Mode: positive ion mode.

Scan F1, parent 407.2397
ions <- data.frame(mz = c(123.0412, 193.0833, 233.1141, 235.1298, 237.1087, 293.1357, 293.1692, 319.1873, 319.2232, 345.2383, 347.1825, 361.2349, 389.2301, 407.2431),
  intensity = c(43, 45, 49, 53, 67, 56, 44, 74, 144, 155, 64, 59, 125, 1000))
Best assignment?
No formula scored well. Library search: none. Retention time: 7.8 min.

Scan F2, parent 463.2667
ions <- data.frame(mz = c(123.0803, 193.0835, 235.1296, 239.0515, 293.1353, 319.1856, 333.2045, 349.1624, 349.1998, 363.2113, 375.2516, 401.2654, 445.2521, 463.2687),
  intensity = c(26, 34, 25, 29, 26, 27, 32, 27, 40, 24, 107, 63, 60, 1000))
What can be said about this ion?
Small ions: 123.0803 C8H11O+. No formula scored well. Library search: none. Retention time: 8.5 min.

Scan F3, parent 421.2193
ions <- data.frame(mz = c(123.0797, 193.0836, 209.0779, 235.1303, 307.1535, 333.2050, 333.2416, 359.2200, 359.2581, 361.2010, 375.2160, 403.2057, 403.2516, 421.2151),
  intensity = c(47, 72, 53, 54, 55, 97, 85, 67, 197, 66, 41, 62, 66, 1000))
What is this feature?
Small ions: 123.0797 C8H11O+. No formula scored well. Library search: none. Retention time: 7.9 min.

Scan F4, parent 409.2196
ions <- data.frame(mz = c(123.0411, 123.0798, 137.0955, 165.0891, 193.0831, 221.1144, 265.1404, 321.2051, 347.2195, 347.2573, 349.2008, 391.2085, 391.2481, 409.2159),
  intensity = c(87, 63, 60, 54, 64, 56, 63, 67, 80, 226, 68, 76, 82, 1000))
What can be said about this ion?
Neutral losses: H2O to 391.2085. Small ions: 137.0955 C9H13O+, 123.0798 C8H11O+. No formula scored well. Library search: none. Retention time: 7.8 min.

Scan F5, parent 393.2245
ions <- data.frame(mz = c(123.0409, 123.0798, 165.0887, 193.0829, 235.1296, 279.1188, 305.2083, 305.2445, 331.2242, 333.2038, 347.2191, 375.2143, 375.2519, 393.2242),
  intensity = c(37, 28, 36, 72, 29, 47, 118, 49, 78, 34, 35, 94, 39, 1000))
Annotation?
Best ion formula, uncertain: C20H34NaO6+. (p = 0.54). Retention time: 7.9 min.
Annotated peaks: 393.2242 precursor; 333.2038 C20H29O4+ loss of H5NaO2; 305.2445 C18H34NaO2+ loss of C2O4; 305.2083 C17H30NaO3+ loss of C3H4O3; 279.1188 C13H20NaO5+; 235.1296 C12H20NaO3+; 193.0829 C9H14NaO3+; 165.0887 C8H14NaO2+; 123.0798 C8H11O+; 123.0409 C5H8NaO2+

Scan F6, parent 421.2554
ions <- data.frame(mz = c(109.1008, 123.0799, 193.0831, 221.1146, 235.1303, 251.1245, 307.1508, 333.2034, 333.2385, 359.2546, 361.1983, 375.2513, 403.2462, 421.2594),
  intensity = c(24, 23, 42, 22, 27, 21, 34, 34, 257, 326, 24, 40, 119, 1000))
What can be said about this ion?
Small ions: 123.0799 C8H11O+, 109.1008 C8H13+. No formula scored well. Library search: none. Retention time: 8.3 min.

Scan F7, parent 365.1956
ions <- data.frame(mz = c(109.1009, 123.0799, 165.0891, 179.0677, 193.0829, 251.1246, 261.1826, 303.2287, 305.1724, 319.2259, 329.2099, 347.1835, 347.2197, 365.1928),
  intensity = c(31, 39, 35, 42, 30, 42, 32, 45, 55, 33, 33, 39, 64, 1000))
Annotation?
Best ion formula, uncertain: C20H29O6+. Retention time: 7.9 min.

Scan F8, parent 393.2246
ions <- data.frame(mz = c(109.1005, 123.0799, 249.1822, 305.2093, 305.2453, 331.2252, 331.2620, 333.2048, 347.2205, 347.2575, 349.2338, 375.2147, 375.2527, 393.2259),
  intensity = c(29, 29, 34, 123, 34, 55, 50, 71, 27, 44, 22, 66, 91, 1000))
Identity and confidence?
Neutral losses: CO2 to 349.2338. Small ions: 123.0799 C8H11O+, 109.1005 C8H13+. No formula scored well. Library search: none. Retention time: 8.4 min.

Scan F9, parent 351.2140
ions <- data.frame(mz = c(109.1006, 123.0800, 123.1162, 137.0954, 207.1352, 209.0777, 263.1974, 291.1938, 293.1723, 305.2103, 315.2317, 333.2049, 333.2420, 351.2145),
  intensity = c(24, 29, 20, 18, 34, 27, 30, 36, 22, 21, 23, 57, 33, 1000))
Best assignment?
Small ions: 137.0954 C9H13O+, 123.1162 C9H15+, 123.0800 C8H11O+, 109.1006 C8H13+. No formula scored well. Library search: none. Retention time: 8.4 min.

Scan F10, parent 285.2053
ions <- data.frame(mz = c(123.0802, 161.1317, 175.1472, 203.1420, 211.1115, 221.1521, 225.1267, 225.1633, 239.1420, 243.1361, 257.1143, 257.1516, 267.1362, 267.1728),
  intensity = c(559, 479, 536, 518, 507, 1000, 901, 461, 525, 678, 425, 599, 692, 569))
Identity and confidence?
The ion is C16H29O4+. This ion alone may not settle the call. Retention time: 8.1 min.

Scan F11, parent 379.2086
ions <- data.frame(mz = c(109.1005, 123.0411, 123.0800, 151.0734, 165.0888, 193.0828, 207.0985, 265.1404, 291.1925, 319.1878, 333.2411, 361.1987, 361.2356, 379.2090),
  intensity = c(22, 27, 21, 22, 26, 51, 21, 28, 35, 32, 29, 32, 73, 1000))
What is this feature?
Neutral losses: C2H4O2 to 319.1878. Small ions: 123.0800 C8H11O+, 109.1005 C8H13+. No formula scored well. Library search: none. Retention time: 8.1 min.

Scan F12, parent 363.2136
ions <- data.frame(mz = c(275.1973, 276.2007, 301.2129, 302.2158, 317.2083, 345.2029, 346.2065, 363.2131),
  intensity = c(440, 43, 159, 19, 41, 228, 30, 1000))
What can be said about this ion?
C19H32NaO5+; most likely C19H32O5 as [M+Na]+. No structure assigned. (p = 0.78). Retention time: 8.2 min.
Annotated peaks: 363.2131 precursor; 345.2029 C19H30NaO4+ loss of H2O; 317.2083 C18H30NaO3+ loss of CH2O2; 301.2129 C18H30NaO2+ loss of CH2O3; 275.1973 C16H28NaO2+ loss of C3H4O3

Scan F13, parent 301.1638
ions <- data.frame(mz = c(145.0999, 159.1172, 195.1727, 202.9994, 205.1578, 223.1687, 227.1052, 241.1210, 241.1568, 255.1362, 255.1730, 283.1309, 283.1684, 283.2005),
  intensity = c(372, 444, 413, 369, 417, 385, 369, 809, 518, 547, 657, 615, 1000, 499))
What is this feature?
Best ion formula, uncertain: C15H25O6+. The call may need more than this one scan. Retention time: 8.2 min.

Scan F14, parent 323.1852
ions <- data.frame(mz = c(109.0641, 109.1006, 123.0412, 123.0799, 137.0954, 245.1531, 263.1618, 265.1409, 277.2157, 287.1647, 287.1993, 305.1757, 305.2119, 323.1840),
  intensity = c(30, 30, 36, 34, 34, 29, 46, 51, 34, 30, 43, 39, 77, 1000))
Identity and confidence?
Neutral losses: 2 H2O to 287.1647. Small ions: 137.0954 C9H13O+, 123.0799 C8H11O+, 109.1006 C8H13+, 109.0641 C7H9O+. No formula scored well. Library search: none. Retention time: 7.8 min.

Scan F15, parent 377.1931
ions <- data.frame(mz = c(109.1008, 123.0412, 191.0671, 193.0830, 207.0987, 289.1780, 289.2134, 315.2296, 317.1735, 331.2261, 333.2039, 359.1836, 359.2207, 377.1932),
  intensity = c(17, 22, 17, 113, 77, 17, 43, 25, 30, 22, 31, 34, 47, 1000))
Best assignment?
Best ion formula, uncertain: C19H30NaO6+. (p = 0.56). Retention time: 7.9 min.
Annotated peaks: 377.1932 precursor; 317.1735 C19H25O4+ loss of H5NaO2; 289.2134 C17H30NaO2+ loss of C2O4; 289.1780 C18H25O3+ loss of CH5NaO3; 207.0987 C10H16NaO3+; 193.0830 C9H14NaO3+; 191.0671 C9H12NaO3+; 123.0412 C5H8NaO2+; 109.1008 C8H13+

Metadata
Source given for the study: environmental samples
MS platform: Q Exactive
Sample metadata: setting: GOSHIP cruise, Pacific, deep water (>500 m); material: deep seawater dissolved organic matter
Project: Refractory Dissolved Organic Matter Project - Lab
